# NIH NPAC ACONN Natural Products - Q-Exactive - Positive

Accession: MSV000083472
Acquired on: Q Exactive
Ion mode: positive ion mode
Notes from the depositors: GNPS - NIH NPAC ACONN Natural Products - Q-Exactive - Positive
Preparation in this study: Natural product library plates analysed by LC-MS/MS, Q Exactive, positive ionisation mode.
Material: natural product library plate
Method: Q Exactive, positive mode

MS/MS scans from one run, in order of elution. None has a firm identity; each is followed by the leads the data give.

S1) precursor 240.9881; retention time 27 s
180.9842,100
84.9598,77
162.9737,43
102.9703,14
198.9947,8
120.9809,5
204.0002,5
Likely inorganic or metal-containing ion. This scan alone may not settle the call.

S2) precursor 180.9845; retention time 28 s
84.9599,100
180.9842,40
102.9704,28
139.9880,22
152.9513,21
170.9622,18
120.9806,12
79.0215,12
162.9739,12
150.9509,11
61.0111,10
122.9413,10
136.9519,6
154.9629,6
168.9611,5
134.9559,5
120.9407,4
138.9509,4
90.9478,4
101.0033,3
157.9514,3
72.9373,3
Likely inorganic or metal-containing ion.

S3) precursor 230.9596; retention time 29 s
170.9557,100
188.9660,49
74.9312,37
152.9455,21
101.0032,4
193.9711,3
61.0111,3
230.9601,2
Likely inorganic or metal-containing ion.

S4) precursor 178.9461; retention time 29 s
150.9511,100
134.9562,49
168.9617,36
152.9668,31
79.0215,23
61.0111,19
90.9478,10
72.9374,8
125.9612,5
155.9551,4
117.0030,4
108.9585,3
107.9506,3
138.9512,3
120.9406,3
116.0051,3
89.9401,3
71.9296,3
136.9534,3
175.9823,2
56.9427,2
Likely inorganic or metal-containing ion.

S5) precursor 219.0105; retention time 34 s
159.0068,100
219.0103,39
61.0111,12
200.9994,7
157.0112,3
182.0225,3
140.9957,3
Tentative formulas, best first: C6H8ClN4OS+ 0.34.

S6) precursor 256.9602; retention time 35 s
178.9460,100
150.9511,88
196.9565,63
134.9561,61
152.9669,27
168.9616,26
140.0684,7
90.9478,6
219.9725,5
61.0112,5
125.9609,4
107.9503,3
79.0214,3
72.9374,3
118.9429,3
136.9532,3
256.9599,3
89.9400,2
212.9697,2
Likely inorganic or metal-containing ion.

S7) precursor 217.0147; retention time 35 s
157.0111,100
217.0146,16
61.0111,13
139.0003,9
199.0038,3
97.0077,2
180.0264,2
Tentative composition C6H10NaO5S+. This spectrum alone may not be enough to confirm it.
Peak assignments: 61.0111: C2H5S+ loss of C4H5NaO5; 139.0003: C4H4NaO4+ loss of C2H6OS; 157.0111: C4H6NaO5+ loss of C2H4S; 217.0146: precursor

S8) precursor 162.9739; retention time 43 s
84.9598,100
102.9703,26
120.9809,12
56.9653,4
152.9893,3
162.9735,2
Likely inorganic or metal-containing ion.

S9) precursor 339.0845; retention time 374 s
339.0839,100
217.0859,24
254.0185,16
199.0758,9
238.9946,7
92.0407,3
C17H16NaO6+; most likely C17H16O6 as [M+Na]+. No structure assigned.
Ranked candidates for C17H16O6 [M+Na]+: Byakangelicol, COc1c2ccoc2c(OCC2OC2(C)C)c2oc(=O)ccc12: 30%; C=C(C)C(O)COc1c2occc2c(OC)c2ccc(=O)oc12: 16%; Isobyakangelicol, COc1c2ccoc2c(OCC(=O)C(C)C)c2oc(=O)ccc12: 13%; not listed: 41%
Peak assignments: 199.0758: C13H11O2+ loss of C4H5NaO4; 217.0859: C13H13O3+ loss of C4H3NaO3; 254.0185: C12H7NaO5+•; 339.0839: precursor

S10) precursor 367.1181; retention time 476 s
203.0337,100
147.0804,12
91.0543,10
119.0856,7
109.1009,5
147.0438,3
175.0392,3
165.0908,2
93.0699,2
C21H19O6+; most likely C21H18O6 as [M+H]+. No structure assigned. Likely class: Coumarins and derivatives.
Ranked candidates for C21H18O6 [M+H]+: CC(=CCOc1c2ccoc2cc2oc(=O)ccc12)CC1C=C(C)C(=O)O1: 42%; CC(=CCOc1c2occc2cc2ccc(=O)oc12)CC1C=C(C)C(=O)O1: 22%; not listed: 36%
Peak assignments: 91.0543: C7H7+; 119.0856: C9H11+; 147.0804: C10H11O+; 203.0337: C11H7O4+ loss of C10H12O2

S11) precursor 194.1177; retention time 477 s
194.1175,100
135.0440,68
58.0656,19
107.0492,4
Tentatively (4-carboxyphenyl)methyl-trimethylazanium, C[N+](C)(C)Cc1ccc(C(=O)O)cc1 (C11H16NO2, [M]+).
Ranked candidates for C11H16NO2 [M]+: (4-carboxyphenyl)methyl-trimethylazanium, C[N+](C)(C)Cc1ccc(C(=O)O)cc1: 58%; (3-carboxyphenyl)methyl-trimethylazanium, C[N+](C)(C)Cc1cccc(C(=O)O)c1: 6%; not listed: 36%
Peak assignments: 58.0656: C3H8N+ loss of C8H8O2; 107.0492: C7H7O+ loss of C4H9NO; 135.0440: C8H7O2+ loss of C3H9N; 194.1175: precursor

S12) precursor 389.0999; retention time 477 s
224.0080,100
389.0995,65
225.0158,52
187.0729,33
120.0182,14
Tentatively CC(=CCOc1c2occc2cc2ccc(=O)oc12)CC1C=C(C)C(=O)O1 (C21H18O6, [M+Na]+). Likely class: Coumarins and derivatives.
Ranked candidates for C21H18O6 [M+Na]+: CC(=CCOc1c2occc2cc2ccc(=O)oc12)CC1C=C(C)C(=O)O1: 60%; CC(=CCOc1c2ccoc2cc2oc(=O)ccc12)CC1C=C(C)C(=O)O1: 9%; CC1=CC(CC2(C)CC2Oc2c3occc3cc3ccc(=O)oc23)OC1=O (in silico): 3%; not listed: 28%
Peak assignments: 187.0729: C10H12NaO2+; 225.0158: C11H6NaO4+ loss of C10H12O2; 389.0995: precursor

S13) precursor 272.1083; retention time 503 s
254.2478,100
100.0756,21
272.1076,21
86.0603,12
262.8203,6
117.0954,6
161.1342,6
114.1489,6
Composition C14H19NNaOS+; not identified further. This ion alone may not settle the call. Much of the strong signal is not assigned to this ion.

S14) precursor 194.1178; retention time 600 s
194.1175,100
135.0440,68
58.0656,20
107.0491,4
Tentatively (4-carboxyphenyl)methyl-trimethylazanium, C[N+](C)(C)Cc1ccc(C(=O)O)cc1 (C11H16NO2, [M]+).
Ranked candidates for C11H16NO2 [M]+: (4-carboxyphenyl)methyl-trimethylazanium, C[N+](C)(C)Cc1ccc(C(=O)O)cc1: 58%; (3-carboxyphenyl)methyl-trimethylazanium, C[N+](C)(C)Cc1cccc(C(=O)O)c1: 6%; not listed: 36%
Peak assignments: 58.0656: C3H8N+ loss of C8H8O2; 107.0491: C7H7O+ loss of C4H9NO; 135.0440: C8H7O2+ loss of C3H9N; 194.1175: precursor

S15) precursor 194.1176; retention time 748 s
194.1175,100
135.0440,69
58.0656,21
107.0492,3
Tentatively (4-carboxyphenyl)methyl-trimethylazanium, C[N+](C)(C)Cc1ccc(C(=O)O)cc1 (C11H16NO2, [M]+).
Ranked candidates for C11H16NO2 [M]+: (4-carboxyphenyl)methyl-trimethylazanium, C[N+](C)(C)Cc1ccc(C(=O)O)cc1: 58%; (3-carboxyphenyl)methyl-trimethylazanium, C[N+](C)(C)Cc1cccc(C(=O)O)c1: 6%; not listed: 36%
Peak assignments: 58.0656: C3H8N+ loss of C8H8O2; 107.0492: C7H7O+ loss of C4H9NO; 135.0440: C8H7O2+ loss of C3H9N; 194.1175: precursor

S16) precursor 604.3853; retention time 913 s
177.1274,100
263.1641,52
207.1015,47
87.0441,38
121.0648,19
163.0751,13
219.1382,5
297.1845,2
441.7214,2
Likely Cc1cc(CCC(=O)OCCOCCOCCOC(=O)CCc2cc(C)c(O)c(C(C)(C)C)c2)cc(C(C)(C)C)c1O (C34H50O8, [M+NH4]+). Likely class: Benzene and substituted derivatives.
Ranked candidates for C34H50O8 [M+NH4]+: Cc1cc(CCC(=O)OCCOCCOCCOC(=O)CCc2cc(C)c(O)c(C(C)(C)C)c2)cc(C(C)(C)C)c1O: 76%; not listed: 24%
Peak assignments: 87.0441: C4H7O2+; 121.0648: C8H9O+; 163.0751: C10H11O2+; 177.1274: C12H17O+ (piece *Cc1cc(C)c(O)c(C(C)(C)C)c1); 207.1015: C12H15O3+; 219.1382: C14H19O2+ (piece *C(=O)CCc1cc(C)c(O)c(C(C)(C)C)c1); 263.1641: C16H23O3+ (piece *CCOC(=O)CCc1cc(C)c(O)c(C(C)(C)C)c1)

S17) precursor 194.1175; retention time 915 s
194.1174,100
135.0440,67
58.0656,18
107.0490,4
Tentatively (4-carboxyphenyl)methyl-trimethylazanium, C[N+](C)(C)Cc1ccc(C(=O)O)cc1 (C11H16NO2, [M]+).
Ranked candidates for C11H16NO2 [M]+: (4-carboxyphenyl)methyl-trimethylazanium, C[N+](C)(C)Cc1ccc(C(=O)O)cc1: 58%; (3-carboxyphenyl)methyl-trimethylazanium, C[N+](C)(C)Cc1cccc(C(=O)O)c1: 6%; not listed: 36%
Peak assignments: 58.0656: C3H8N+ loss of C8H8O2; 107.0490: C7H7O+ loss of C4H9NO; 135.0440: C8H7O2+ loss of C3H9N; 194.1174: precursor

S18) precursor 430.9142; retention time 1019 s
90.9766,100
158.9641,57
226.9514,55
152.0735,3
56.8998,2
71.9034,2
Likely salt cluster ion: C6H6O12Na7+.

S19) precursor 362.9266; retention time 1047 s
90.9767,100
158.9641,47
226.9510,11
Likely salt cluster ion: C5H5O10Na6+.

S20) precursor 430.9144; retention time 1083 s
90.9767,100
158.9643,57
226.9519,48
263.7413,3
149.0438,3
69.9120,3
Likely salt cluster ion: C6H6O12Na7+.

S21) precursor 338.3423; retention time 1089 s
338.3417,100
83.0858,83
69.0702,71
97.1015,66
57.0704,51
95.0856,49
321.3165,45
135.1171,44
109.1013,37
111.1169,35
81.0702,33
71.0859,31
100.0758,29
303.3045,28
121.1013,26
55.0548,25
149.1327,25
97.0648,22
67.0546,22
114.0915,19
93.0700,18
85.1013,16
C22H44NO+; most likely C22H43NO as [M+H]+. No structure assigned. Likely class: Fatty Acyls.
Peak assignments: 55.0548: C4H7+; 57.0704: C4H9+; 67.0546: C5H7+; 69.0702: C5H9+; 71.0859: C5H11+; 81.0702: C6H9+; 83.0858: C6H11+; 85.1013: C6H13+; 93.0700: C7H9+; 95.0856: C7H11+; 97.0648: C6H9O+; 97.1015: C7H13+; 100.0758: C5H10NO+; 109.1013: C8H13+; 111.1169: C8H15+; 114.0915: C6H12NO+; 121.1013: C9H13+; 135.1171: C10H15+; 149.1327: C11H17+ loss of C11H27NO; 303.3045: C22H39+ loss of H2O + NH3; 338.3417: precursor

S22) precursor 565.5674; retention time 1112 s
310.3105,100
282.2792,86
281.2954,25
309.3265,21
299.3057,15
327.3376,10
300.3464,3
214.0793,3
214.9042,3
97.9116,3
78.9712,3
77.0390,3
Likely N-[2-(hexadecanoylamino)ethyl]octadecanamide, CCCCCCCCCCCCCCCCCC(=O)NCCNC(=O)CCCCCCCCCCCCCCC or a close isomer (C36H72N2O2, [M+H]+). Likely class: Fatty Acyls.
Ranked candidates for C36H72N2O2 [M+H]+: N-[2-(hexadecanoylamino)ethyl]octadecanamide, CCCCCCCCCCCCCCCCCC(=O)NCCNC(=O)CCCCCCCCCCCCCCC: 73%; not listed: 27%
Peak assignments: 281.2954: C18H37N2+; 282.2792: C18H36NO+; 299.3057: C18H39N2O+; 309.3265: C20H41N2+; 310.3105: C20H40NO+; 327.3376: C20H43N2O+
